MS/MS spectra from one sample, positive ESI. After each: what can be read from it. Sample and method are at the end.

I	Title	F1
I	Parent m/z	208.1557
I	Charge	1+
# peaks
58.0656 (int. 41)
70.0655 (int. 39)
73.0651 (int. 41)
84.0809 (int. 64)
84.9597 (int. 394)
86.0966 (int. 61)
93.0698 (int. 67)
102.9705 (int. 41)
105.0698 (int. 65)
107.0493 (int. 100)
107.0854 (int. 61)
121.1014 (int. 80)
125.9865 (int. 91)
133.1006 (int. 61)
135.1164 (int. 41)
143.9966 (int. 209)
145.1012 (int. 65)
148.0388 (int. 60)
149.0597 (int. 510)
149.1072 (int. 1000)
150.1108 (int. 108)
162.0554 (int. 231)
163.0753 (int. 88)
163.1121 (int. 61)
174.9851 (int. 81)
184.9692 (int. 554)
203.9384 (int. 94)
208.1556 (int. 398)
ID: Tentative composition C10H18N5+. This spectrum alone may not be enough to confirm it. Observed at 71 s.

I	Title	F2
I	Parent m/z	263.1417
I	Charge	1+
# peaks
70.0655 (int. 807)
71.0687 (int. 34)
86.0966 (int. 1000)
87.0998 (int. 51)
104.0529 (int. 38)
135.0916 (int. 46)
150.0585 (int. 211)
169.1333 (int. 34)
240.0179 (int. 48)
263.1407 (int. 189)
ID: Ion C11H23N2O3S+, likely [M+H]+ of C11H22N2O3S; structure open. Likely class: Carboxylic acids and derivatives. Observed at 75 s.
Candidates for C11H22N2O3S [M+H]+, with the chance of each: Leu-met, CSCCC(NC(=O)C(N)CC(C)C)C(=O)O, p=0.17; H-Ile-Met-OH, CCC(C)C(N)C(=O)NC(CCSC)C(=O)O, p=0.07; other, p=0.76

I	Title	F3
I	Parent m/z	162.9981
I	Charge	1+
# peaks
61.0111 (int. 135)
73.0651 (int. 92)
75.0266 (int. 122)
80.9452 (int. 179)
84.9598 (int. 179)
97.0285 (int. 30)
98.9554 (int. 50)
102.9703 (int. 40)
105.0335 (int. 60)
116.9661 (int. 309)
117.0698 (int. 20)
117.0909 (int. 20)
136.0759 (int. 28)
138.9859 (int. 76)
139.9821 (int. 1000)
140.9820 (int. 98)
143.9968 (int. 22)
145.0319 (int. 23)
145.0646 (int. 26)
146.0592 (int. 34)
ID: Likely inorganic or metal-containing ion. Observed at 73 s.

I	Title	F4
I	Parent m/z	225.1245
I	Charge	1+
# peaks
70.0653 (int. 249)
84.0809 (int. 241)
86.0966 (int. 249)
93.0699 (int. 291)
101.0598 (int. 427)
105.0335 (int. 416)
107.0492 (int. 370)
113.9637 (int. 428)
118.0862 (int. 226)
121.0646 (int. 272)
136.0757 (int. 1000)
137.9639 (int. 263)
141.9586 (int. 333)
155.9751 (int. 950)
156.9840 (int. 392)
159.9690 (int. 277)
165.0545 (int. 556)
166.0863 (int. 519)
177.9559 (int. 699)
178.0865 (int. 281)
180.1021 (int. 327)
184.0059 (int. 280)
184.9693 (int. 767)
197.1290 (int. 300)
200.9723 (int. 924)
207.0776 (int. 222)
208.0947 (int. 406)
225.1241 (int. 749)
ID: Losses from the precursor: CO to 197.1290, CH3NO to 180.1021. Tentative composition C11H17N2O3+. This scan alone may not settle the call. Observed at 67 s.

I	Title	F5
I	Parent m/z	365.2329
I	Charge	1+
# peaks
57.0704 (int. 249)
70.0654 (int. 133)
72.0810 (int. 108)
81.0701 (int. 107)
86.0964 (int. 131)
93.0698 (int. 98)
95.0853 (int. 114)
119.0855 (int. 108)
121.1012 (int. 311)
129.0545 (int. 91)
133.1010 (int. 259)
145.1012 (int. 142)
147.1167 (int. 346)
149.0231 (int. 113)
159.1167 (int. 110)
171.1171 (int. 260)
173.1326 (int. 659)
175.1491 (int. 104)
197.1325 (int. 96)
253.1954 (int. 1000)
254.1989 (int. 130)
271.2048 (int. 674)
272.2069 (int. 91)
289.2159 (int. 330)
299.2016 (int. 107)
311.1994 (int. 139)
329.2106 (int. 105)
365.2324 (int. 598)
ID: Losses from the precursor: 2 H2O to 329.2106. Fragments with one fitting formula: 173.1326 C13H17+, 171.1171 C13H15+, 147.1167 C11H15+, 145.1012 C11H13+, 133.1010 C10H13+, 86.0964 C5H12N+, 70.0654 C4H8N+, 57.0704 C4H9+. Ranked ion formulas (unconfirmed): C22H29N4O+ 0.23. Observed at 69 s.

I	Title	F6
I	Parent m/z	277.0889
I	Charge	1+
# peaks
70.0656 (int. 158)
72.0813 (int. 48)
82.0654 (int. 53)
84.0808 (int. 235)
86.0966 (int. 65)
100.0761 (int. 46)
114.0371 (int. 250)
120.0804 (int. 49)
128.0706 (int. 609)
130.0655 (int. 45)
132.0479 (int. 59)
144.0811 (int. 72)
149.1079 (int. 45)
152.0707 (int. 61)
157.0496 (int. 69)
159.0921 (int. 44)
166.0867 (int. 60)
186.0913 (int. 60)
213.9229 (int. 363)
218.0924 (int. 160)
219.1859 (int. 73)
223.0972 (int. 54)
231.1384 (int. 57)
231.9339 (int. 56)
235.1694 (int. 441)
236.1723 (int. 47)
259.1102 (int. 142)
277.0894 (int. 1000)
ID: Fragments with one fitting formula: 86.0966 C5H12N+, 84.0808 C5H10N+, 72.0813 C4H10N+, 70.0656 C4H8N+. Observed at 70 s.

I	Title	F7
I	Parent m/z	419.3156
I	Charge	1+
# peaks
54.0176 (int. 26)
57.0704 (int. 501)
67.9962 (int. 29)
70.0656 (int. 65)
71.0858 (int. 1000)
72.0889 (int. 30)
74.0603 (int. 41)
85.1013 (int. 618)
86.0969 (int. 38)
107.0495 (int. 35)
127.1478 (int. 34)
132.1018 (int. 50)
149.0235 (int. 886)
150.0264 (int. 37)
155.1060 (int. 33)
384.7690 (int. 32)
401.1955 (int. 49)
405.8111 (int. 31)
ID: Ion C26H43O4+, likely [M+H]+ of C26H42O4; structure open. Likely class: Benzene and substituted derivatives. Observed at 67 s.
Candidates for C26H42O4 [M+H]+, with the chance of each: Diisononyl phthalate, CC(C)CCCCCCOC(=O)c1ccccc1C(=O)OCCCCCCC(C)C, p=0.30; Bis(3,5,5-trimethylhexyl) phthalate, CC(CCOC(=O)c1ccccc1C(=O)OCCC(C)CC(C)(C)C)CC(C)(C)C, p=0.05; bis(2,4-dimethylheptyl) benzene-1,2-dicarboxylate, CCCC(C)CC(C)COC(=O)c1ccccc1C(=O)OCC(C)CC(C)CCC, p=0.03; other, p=0.62

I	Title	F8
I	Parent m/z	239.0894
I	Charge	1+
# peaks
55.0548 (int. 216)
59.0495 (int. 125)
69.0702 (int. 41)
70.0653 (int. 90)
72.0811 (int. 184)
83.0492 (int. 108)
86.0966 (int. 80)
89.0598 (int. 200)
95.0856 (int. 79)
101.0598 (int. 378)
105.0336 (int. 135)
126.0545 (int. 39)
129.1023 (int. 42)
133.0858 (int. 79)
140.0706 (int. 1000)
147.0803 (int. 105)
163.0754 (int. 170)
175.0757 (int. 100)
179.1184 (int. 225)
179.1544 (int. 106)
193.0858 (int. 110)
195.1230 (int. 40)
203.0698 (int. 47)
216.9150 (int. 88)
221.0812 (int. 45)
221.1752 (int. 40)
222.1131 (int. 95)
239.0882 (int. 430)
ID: Tentative composition C10H16NaO5+. This spectrum alone may not be enough to confirm it. Observed at 72 s.

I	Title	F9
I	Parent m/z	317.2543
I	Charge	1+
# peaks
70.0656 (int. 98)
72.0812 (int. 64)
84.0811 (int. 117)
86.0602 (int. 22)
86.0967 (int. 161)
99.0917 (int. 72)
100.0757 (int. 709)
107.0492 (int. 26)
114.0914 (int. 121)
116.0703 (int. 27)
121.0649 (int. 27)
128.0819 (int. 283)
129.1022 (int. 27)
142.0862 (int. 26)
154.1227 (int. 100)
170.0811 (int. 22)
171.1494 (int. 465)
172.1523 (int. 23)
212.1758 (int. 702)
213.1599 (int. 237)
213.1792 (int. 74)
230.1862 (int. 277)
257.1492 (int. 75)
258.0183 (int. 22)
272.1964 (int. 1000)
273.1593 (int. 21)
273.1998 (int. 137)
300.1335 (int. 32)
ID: Losses from the precursor: C2H7N to 272.1964. Fragments with one fitting formula: 99.0917 C5H11N2+, 86.0967 C5H12N+, 84.0811 C5H10N+, 72.0812 C4H10N+, 70.0656 C4H8N+. Ranked ion formulas (unconfirmed): C15H33N4O3+ 0.14. Observed at 68 s.

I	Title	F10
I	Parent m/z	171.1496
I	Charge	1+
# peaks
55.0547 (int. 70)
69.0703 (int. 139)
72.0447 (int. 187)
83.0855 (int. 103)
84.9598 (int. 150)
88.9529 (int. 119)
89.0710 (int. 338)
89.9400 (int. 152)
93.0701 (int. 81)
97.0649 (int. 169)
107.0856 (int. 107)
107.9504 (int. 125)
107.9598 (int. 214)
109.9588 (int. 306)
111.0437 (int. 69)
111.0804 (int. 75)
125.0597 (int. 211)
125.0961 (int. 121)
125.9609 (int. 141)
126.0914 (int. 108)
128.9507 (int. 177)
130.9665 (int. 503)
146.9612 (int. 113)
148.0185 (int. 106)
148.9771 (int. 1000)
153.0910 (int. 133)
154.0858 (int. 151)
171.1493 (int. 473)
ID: Losses from the precursor: C2H7N to 126.0914. Tentative composition C9H19N2O+. Much of the strong signal is not assigned to this ion. Observed at 69 s.

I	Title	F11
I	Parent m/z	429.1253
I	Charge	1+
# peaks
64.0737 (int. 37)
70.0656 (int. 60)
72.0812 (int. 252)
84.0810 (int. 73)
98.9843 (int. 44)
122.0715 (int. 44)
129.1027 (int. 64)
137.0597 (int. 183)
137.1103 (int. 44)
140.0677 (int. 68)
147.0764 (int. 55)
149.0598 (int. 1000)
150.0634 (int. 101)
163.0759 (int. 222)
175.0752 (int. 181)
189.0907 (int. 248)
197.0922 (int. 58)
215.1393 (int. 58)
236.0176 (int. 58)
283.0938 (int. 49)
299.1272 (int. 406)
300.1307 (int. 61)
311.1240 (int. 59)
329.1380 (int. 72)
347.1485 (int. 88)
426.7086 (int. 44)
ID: Fragments with one fitting formula: 129.1027 C6H13N2O+, 84.0810 C5H10N+, 72.0812 C4H10N+, 70.0656 C4H8N+. Observed at 67 s.

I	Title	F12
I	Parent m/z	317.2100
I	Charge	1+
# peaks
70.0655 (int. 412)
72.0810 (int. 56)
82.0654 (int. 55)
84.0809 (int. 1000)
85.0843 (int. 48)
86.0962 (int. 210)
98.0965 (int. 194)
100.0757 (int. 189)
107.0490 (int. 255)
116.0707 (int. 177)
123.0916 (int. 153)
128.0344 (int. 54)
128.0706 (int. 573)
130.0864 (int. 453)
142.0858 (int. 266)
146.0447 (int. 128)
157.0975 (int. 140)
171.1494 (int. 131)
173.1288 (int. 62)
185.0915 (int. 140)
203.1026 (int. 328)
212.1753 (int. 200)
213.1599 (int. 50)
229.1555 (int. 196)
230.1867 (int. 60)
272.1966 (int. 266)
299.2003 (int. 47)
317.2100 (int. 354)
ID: Fragments with one fitting formula: 123.0916 C7H11N2+, 116.0707 C5H10NO2+, 98.0965 C6H12N+, 86.0962 C5H12N+, 84.0809 C5H10N+, 82.0654 C5H8N+, 72.0810 C4H10N+, 70.0655 C4H8N+. Observed at 72 s.

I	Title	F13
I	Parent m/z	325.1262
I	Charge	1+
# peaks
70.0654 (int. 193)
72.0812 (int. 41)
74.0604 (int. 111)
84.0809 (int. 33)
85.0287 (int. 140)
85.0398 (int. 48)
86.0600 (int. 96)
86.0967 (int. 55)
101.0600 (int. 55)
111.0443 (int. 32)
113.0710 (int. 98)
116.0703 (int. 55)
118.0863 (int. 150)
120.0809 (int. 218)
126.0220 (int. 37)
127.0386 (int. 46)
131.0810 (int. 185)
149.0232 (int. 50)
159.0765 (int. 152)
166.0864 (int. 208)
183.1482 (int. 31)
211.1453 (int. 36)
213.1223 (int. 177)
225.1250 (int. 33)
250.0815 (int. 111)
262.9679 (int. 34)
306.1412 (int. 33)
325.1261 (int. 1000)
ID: Fragments with one fitting formula: 131.0810 C5H11N2O2+, 120.0809 C8H10N+, 118.0863 C5H12NO2+, 113.0710 C5H9N2O+, 86.0600 C4H8NO+, 85.0287 C4H5O2+, 74.0604 C3H8NO+, 70.0654 C4H8N+. Ranked ion formulas (unconfirmed): C12H17N6O5+ 0.10. Observed at 70 s.

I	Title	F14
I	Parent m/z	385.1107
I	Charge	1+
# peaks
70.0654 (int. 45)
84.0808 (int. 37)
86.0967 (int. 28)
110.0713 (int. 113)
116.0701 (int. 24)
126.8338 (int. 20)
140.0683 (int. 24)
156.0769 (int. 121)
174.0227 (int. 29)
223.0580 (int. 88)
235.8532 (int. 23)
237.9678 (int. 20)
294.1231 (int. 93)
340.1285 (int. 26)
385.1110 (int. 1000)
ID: Losses from the precursor: C6H10O5 to 223.0580. Fragments with one fitting formula: 116.0701 C5H10NO2+, 86.0967 C5H12N+, 84.0808 C5H10N+, 70.0654 C4H8N+. Observed at 74 s.

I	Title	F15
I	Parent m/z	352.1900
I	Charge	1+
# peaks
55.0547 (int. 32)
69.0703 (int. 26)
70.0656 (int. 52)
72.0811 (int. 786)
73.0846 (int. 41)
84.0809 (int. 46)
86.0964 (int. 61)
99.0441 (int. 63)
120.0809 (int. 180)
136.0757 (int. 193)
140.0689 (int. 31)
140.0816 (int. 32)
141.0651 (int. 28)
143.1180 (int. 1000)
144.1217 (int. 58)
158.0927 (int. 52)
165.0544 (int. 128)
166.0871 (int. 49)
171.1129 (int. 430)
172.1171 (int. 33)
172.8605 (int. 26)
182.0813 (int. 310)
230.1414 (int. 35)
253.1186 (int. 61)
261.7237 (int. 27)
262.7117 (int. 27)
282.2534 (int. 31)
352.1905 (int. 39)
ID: Fragments with one fitting formula: 120.0809 C8H10N+, 86.0964 C5H12N+, 72.0811 C4H10N+, 70.0656 C4H8N+. Ranked ion formulas (unconfirmed): C14H30N3O5S+ 0.09. Observed at 74 s.

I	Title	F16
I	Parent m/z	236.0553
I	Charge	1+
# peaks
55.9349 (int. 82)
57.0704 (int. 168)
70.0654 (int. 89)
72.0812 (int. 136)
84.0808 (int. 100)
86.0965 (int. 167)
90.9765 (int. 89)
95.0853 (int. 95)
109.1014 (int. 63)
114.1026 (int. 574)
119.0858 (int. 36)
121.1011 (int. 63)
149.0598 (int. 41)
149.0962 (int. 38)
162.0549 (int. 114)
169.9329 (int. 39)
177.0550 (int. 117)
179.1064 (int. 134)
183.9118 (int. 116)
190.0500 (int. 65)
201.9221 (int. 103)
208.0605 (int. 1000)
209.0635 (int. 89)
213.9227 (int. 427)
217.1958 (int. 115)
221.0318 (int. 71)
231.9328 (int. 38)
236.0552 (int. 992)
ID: Losses from the precursor: CO to 208.0605, C2H2O3 to 162.0549. Ion C11H10NO5+, likely [M+H]+ of C11H9NO5; structure open. Observed at 74 s.

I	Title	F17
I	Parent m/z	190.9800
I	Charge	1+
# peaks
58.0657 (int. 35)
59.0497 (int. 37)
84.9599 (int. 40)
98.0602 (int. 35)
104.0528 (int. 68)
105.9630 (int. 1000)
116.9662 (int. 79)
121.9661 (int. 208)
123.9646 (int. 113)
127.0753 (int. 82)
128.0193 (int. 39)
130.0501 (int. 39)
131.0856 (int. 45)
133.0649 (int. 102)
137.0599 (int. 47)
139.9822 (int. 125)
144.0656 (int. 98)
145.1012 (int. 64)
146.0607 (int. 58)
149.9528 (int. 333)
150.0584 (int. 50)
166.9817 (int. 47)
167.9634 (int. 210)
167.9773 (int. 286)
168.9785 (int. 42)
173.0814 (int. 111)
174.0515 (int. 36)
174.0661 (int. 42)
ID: Likely inorganic or metal-containing ion. Observed at 67 s.

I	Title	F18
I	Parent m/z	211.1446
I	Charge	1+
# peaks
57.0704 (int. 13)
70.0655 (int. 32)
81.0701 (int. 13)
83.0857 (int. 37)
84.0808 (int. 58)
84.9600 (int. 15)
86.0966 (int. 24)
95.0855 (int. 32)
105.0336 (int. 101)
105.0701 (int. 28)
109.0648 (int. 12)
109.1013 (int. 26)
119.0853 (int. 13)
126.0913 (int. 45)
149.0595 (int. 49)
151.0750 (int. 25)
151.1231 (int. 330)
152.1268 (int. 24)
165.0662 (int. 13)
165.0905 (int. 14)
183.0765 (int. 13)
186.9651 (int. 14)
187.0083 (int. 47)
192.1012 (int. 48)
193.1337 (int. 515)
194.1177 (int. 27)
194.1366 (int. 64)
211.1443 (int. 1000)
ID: Losses from the precursor: H2O to 193.1337, C2H4O2 to 151.1231. Composition C11H19N2O2+; not identified further. This scan alone may not settle the call. Observed at 68 s.

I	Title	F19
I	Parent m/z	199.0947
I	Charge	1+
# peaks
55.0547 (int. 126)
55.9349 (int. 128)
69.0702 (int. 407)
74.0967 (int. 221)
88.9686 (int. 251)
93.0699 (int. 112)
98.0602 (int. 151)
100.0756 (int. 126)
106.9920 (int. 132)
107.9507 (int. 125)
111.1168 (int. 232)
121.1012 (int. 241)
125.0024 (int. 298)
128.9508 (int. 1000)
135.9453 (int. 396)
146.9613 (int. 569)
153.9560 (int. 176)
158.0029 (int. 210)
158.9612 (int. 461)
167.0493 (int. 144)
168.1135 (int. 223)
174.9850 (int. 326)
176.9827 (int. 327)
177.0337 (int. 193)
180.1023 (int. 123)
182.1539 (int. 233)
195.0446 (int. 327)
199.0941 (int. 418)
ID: Tentative composition C8H16NaO4+. This ion alone may not settle the call. Much of the strong signal is not assigned to this ion. Observed at 69 s.

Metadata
Source: Rattus norvegicus
Acquired on: Q Exactive
Material: feces
Dataset: ONR RatStudy
